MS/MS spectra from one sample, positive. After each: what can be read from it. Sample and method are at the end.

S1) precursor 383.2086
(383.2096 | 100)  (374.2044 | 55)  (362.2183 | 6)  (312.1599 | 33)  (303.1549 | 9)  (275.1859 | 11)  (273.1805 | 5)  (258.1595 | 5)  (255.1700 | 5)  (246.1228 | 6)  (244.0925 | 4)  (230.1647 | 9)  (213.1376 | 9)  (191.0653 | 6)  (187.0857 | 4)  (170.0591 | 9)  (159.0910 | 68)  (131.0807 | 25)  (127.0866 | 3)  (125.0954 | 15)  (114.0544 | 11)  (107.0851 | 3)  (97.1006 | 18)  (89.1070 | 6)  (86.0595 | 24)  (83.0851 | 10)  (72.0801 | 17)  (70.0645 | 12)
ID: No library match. Formula: undetermined. Small ions: 159.0910 C10H11N2+, 131.0807 C5H11N2O2+, 114.0544 C5H8NO2+, 97.1006 C7H13+, 89.1070 C4H13N2+, 86.0595 C4H8NO+, 83.0851 C6H11+, 72.0801 C4H10N+, 70.0645 C4H8N+. Commonly read as 159.0910 (tryptophan immonium), 70.0645 (proline immonium), though other structures fit. Retention 5.3 min.

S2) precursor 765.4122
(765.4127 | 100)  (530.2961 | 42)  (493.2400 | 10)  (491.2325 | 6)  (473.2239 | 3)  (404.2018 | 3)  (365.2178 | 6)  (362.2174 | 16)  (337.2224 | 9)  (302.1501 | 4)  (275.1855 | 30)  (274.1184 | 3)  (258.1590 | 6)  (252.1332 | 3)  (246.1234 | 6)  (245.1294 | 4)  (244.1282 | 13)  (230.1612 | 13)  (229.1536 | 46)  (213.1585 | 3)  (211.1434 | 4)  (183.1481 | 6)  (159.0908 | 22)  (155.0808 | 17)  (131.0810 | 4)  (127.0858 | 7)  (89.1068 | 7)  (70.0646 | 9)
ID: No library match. Formula: undetermined. Small ions: 159.0908 C10H11N2+, 131.0810 C5H11N2O2+, 89.1068 C4H13N2+, 70.0646 C4H8N+. Commonly read as 159.0908 (tryptophan immonium), 70.0646 (proline immonium), though other structures fit. Retention 5.3 min.

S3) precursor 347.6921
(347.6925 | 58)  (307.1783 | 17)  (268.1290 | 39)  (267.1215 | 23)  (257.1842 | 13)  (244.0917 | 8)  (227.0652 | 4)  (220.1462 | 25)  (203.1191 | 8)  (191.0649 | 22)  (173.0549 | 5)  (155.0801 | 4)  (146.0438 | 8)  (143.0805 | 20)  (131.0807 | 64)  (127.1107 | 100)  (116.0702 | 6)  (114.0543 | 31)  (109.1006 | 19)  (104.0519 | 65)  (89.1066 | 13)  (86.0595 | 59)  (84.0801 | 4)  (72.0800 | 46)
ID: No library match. Formula: undetermined. Small ions: 143.0805 C6H11N2O2+, 131.0807 C5H11N2O2+, 116.0702 C5H10NO2+, 114.0543 C5H8NO2+, 109.1006 C8H13+, 89.1066 C4H13N2+, 86.0595 C4H8NO+, 72.0800 C4H10N+. Retention 5.3 min.

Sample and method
Organism or sample type: Burkholderia multivorans
Acquired on: impact II
Treatment: untreated control
Medium: LB
Extract: solid-phase extraction
Strain: CF1
Time: 48 h
Dataset: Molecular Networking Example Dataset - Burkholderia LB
